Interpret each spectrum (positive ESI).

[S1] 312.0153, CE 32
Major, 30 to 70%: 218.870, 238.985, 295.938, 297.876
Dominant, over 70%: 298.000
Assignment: Reads as inorganic or metal-containing ion. Eluted at 296 s.

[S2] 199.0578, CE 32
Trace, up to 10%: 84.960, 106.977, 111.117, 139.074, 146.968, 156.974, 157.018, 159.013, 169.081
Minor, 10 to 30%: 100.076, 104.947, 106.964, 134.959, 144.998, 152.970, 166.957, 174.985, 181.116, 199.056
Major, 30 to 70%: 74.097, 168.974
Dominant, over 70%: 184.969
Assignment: No formula scored well. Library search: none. The spectrum may be mixed. Eluted at 293 s.

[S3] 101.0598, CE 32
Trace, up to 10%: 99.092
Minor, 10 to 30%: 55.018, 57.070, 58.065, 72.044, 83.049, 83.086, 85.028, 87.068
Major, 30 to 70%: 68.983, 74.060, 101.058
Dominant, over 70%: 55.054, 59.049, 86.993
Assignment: [M+H]+ of C5H8O2; best candidate, uncertain: Acetylacetone, CC(=O)CC(C)=O. The spectrum may be mixed. Eluted at 296 s.
Peak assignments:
55.018 = C3H3O+ (loss of C2H6O)
55.054 = C4H7+ (loss of CH2O2)
57.070 = C4H9+ (loss of CO2)
59.049 = C3H7O+ (loss of C2H2O)
83.049 = C5H7O+ (loss of H2O)
85.028 = C4H5O2+ (loss of CH4)
Possible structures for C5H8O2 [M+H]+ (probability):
Acetylacetone, CC(=O)CC(C)=O (0.53)
Tiglic acid, CC=C(C)C(=O)O (0.04)
4-pentenoic acid, C=CCCC(=O)O (0.03)
3,3-Dimethylacrylic acid, CC(C)=CC(=O)O (0.03)
something else (0.37)

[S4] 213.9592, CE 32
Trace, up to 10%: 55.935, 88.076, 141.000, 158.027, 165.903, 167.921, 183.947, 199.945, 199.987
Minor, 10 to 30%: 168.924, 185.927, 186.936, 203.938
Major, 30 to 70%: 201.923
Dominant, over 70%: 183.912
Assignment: Reads as inorganic or metal-containing ion. Eluted at 296 s.

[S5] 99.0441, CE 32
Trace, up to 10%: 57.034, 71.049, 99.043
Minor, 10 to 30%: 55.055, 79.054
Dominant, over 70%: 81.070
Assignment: Tentative composition C5H7O2+. A better scan would help confirm this. The spectrum may be mixed. Eluted at 289 s.

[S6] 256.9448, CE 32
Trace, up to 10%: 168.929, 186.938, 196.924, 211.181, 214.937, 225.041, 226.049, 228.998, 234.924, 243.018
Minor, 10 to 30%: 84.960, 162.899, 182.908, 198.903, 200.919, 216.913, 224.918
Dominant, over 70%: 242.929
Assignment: Reads as inorganic or metal-containing ion. Eluted at 296 s.

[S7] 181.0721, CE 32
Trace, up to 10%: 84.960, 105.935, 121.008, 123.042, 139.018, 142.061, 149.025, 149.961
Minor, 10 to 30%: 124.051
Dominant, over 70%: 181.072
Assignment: [M+H]+ of C7H8N4O2, probably Theophylline, Cn1c(=O)c2[nH]cnc2n(C)c1=O. Class: Imidazopyrimidines. The spectrum may be mixed. Eluted at 293 s.
Peak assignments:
124.051 = C5H6N3O+ (loss of C2H3NO)
142.061 = C5H8N3O2+ (loss of C2HN)
181.072 = C7H9N4O2+ precursor
Possible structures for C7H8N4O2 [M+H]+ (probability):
Theophylline, Cn1c(=O)c2[nH]cnc2n(C)c1=O (0.83)
Paraxanthine, Cn1c(O)nc2ncn(C)c2c1=O (0.04)
something else (0.13)

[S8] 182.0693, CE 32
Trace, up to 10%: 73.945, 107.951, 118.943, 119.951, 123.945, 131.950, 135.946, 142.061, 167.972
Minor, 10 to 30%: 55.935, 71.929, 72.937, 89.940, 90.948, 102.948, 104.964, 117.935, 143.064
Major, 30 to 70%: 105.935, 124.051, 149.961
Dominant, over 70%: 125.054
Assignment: Fragments with one fitting formula: 124.051 C5H6N3O+. No formula scored well. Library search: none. The spectrum may be mixed. Eluted at 294 s.

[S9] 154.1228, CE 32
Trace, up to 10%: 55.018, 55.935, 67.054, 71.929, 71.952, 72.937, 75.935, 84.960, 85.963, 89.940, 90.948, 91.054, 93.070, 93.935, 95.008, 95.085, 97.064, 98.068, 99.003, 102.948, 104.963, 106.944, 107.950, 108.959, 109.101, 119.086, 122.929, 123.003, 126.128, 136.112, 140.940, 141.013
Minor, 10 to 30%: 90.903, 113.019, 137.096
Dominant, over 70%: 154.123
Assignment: Composition C9H16NO+; not identified further. The spectrum may be mixed. Eluted at 294 s.

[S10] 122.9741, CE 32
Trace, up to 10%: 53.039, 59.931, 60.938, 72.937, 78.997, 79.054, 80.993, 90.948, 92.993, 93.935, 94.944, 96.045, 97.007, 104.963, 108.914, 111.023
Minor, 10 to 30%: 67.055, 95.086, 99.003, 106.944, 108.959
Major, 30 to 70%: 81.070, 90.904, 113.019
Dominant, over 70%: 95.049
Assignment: No formula scored well. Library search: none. The spectrum may be mixed. Eluted at 297 s.

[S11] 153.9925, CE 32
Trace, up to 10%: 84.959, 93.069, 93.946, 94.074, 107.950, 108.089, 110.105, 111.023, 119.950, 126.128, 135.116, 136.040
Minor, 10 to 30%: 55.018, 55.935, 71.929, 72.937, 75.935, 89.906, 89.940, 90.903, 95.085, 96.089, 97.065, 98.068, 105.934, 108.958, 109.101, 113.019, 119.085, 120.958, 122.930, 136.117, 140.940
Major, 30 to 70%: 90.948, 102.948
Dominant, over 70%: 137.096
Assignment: Reads as inorganic or metal-containing ion. The spectrum may be mixed. Eluted at 293 s.

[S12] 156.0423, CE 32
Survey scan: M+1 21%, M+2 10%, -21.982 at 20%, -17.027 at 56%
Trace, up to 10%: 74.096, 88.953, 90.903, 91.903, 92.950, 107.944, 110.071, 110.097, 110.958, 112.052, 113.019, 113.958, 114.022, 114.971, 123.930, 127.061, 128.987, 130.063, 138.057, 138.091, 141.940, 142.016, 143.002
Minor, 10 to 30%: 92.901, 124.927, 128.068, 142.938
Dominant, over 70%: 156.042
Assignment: Precursor loses CO2 to 112.052. No formula scored well. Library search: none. Eluted at 291 s.

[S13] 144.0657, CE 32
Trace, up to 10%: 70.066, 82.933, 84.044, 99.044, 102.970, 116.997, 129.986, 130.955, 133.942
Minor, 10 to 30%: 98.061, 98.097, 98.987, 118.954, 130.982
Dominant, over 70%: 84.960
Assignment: Tentative composition C6H10NO3+. This ion alone may not settle the call. Much of the strong signal is not assigned to this ion. The spectrum may be mixed. Eluted at 293 s.

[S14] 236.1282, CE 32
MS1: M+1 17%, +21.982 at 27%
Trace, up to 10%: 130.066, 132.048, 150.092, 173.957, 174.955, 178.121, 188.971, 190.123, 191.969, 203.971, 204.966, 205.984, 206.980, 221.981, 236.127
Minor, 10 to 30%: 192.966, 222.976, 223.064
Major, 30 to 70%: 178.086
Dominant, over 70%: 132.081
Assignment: [M+H]+ of C13H17NO3; best candidate, uncertain: CC(=O)CC(C)NC(C(=O)O)c1ccccc1. Eluted at 291 s.
Peak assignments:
132.081 = C9H10N+
178.086 = C10H12NO2+ (loss of C3H6O)
236.127 = C13H18NO3+ precursor
Possible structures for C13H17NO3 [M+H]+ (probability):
CC(=O)CC(C)NC(C(=O)O)c1ccccc1 (0.67)
something else (0.33)

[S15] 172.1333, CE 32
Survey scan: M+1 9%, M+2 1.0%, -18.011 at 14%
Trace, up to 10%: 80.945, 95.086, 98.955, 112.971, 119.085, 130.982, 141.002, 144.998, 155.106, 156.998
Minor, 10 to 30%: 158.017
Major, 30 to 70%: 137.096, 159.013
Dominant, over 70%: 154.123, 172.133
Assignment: Likely gabapentin, NCC1(CC(=O)O)CCCCC1 or a close isomer (C9H17NO2, [M+H]+). Eluted at 294 s.
Peak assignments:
95.086 = C7H11+ (loss of C2H7NO2)
119.085 = C9H11+ (loss of 2 H2O + NH3)
137.096 = C9H13O+ (loss of H2O + NH3)
154.123 = C9H16NO+ (loss of H2O)
155.106 = C9H15O2+ (loss of NH3)
172.133 = C9H18NO2+ precursor
Possible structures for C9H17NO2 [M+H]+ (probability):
gabapentin, NCC1(CC(=O)O)CCCCC1 (0.37)
something else (0.63)

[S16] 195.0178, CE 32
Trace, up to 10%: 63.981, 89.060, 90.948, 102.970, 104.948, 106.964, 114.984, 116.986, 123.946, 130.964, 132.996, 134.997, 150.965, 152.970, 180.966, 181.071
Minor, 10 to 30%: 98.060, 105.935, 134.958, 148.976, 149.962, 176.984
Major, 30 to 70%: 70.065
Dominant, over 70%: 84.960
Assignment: Reads as inorganic or metal-containing ion. The spectrum may be mixed. Eluted at 289 s.

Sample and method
Species: Homo sapiens
Acquired on: Thermo Q Exactive HF-X Orbitrap
Preparation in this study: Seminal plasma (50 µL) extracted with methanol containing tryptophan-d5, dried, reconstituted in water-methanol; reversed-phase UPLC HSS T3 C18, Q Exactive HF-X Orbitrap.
Run type: standard
Material: NIST SRM 1950 blood plasma
Run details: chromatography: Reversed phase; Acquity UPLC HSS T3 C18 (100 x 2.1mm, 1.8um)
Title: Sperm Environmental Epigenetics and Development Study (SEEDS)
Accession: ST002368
